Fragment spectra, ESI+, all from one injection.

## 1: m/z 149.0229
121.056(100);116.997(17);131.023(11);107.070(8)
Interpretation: Tentative composition C8H5O3+. A better scan would help confirm this. Some main peaks are unassigned, so the spectrum may be mixed. Retention time: 0.3 min.

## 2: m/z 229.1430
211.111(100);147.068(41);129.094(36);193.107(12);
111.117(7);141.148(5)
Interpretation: Tentative composition C12H21O4+. A better scan would help confirm this. Some main peaks are unassigned, so the spectrum may be mixed. Retention time: 0.3 min.

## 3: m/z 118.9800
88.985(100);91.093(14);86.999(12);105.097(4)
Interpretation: Reads as inorganic or metal-containing ion. A better scan would help confirm this. Retention time: 0.3 min.

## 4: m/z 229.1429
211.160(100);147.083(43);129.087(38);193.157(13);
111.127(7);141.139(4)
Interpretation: Tentative composition C12H21O4+. A better scan would help confirm this. Some main peaks are unassigned, so the spectrum may be mixed. Retention time: 0.3 min.

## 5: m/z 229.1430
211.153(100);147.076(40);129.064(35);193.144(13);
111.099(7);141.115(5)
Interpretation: Tentative composition C12H21O4+. A better scan would help confirm this. Some main peaks are unassigned, so the spectrum may be mixed. Retention time: 0.4 min.

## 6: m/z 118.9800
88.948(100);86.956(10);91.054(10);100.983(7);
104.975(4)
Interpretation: Reads as inorganic or metal-containing ion. A better scan would help confirm this. Retention time: 0.4 min.

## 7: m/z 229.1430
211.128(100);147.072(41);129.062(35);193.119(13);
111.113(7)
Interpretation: Likely formula C12H20O4 ([M+H]+, ion C12H21O4+). Retention time: 0.4 min.

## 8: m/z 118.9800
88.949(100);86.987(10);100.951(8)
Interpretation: Reads as inorganic or metal-containing ion. Retention time: 0.4 min.

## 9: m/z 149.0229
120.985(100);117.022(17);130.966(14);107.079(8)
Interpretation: Tentative composition C8H5O3+. A better scan would help confirm this. Some main peaks are unassigned, so the spectrum may be mixed. Retention time: 0.4 min.

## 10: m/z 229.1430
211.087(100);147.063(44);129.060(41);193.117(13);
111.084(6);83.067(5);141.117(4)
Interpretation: Composition C12H21O4+; not identified further. A better scan would help confirm this. Some main peaks are unassigned, so the spectrum may be mixed. Retention time: 0.4 min.

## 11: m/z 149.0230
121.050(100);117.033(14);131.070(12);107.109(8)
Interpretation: Tentative composition C8H5O3+. A better scan would help confirm this. Some main peaks are unassigned, so the spectrum may be mixed. Retention time: 0.4 min.

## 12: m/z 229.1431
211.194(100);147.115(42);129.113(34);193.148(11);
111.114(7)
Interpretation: Composition C12H21O4+; not identified further. A better scan would help confirm this. Some main peaks are unassigned, so the spectrum may be mixed. Retention time: 0.4 min.

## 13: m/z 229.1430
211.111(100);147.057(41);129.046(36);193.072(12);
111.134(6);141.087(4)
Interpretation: Composition C12H21O4+; not identified further. A better scan would help confirm this. Some main peaks are unassigned, so the spectrum may be mixed. Retention time: 0.4 min.

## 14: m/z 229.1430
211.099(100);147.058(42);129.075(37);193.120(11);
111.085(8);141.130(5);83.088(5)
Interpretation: Composition C12H21O4+; not identified further. A better scan would help confirm this. Some main peaks are unassigned, so the spectrum may be mixed. Retention time: 0.5 min.

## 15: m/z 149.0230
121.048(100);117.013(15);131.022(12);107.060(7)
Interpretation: Tentative composition C8H5O3+. A better scan would help confirm this. Some main peaks are unassigned, so the spectrum may be mixed. Retention time: 0.5 min.

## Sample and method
Species: Homo sapiens
Acquired on: LTQ Orbitrap Velos (Thermo Scientific)
Material: maternal plasma
Title: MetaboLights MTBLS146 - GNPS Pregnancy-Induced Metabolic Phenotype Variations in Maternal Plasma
